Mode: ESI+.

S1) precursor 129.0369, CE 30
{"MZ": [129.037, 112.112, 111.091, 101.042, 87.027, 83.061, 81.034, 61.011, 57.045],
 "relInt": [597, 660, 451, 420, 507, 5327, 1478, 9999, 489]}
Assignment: Tentatively Furfuryl methyl sulfide, CSCc1ccco1 (C6H8OS, [M+H]+). Estimated probability 0.64. The spectrum may be mixed. RT = 13.6 min.
Chance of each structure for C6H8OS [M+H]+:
- 64% Furfuryl methyl sulfide, CSCc1ccco1
- 36% none of these
Assigned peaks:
- m/z 61.011 C2H5S+ loss of C4H4O
- m/z 81.034 C5H5O+ loss of CH4S
- m/z 87.027 C4H7S+ loss of C2H2O
- m/z 101.042 C5H9S+ loss of CO
- m/z 129.037 precursor

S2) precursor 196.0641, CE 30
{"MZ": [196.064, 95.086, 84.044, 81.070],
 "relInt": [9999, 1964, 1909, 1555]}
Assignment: Best ion formula, uncertain: C6H14NO4S+. A better scan would help confirm this. Estimated probability 0.87. The spectrum may be mixed. RT = 13.6 min.
Assigned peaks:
- m/z 81.070 C6H9+
- m/z 84.044 C4H6NO+
- m/z 196.064 precursor

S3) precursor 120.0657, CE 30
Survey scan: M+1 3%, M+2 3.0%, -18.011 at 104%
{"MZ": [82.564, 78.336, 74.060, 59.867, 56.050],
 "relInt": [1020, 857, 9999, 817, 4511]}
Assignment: Ion C4H10NO3+, likely [M+H]+ of C4H9NO3; structure open. Class: Carboxylic acids and derivatives. Estimated probability 0.99. RT = 13.9 min.
Assigned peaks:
- m/z 56.050 C3H6N+ loss of CH2O2 + H2O
- m/z 74.060 C3H8NO+ loss of CH2O2

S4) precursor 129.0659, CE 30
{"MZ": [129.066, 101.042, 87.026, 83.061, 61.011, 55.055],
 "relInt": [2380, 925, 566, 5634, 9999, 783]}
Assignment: Ion C5H9N2O2+, likely [M+H]+ of C5H8N2O2; structure open. Some main peaks are unassigned, so the spectrum may be mixed. The spectrum may be mixed. RT = 14.4 min

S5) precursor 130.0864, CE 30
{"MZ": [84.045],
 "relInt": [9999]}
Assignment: Tentatively Pipecolic acid, O=C(O)C1CCCCN1 (C6H11NO2, [M+H]+). Class: Carboxylic acids and derivatives. Estimated probability 0.65. The spectrum may be mixed. RT = 14.4 min.
Chance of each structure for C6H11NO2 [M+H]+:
- 65% Pipecolic acid, O=C(O)C1CCCCN1
- 35% none of these
Assigned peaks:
- m/z 84.045 C4H6NO+ loss of C2H6O

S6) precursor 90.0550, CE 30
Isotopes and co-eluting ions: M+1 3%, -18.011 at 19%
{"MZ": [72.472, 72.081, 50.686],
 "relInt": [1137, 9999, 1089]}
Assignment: Ion formula C3H8NO2+; adduct and structure open. A better scan would help confirm this. Some main peaks are unassigned, so the spectrum may be mixed. RT = 15.0 min

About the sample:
Organism: Arabidopsis thaliana
Mass spectrometer: Thermo Q Exactive HF hybrid Orbitrap
Sample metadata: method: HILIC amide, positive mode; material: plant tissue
Dataset: Arabidopsis Nit1 knockout metabolomics
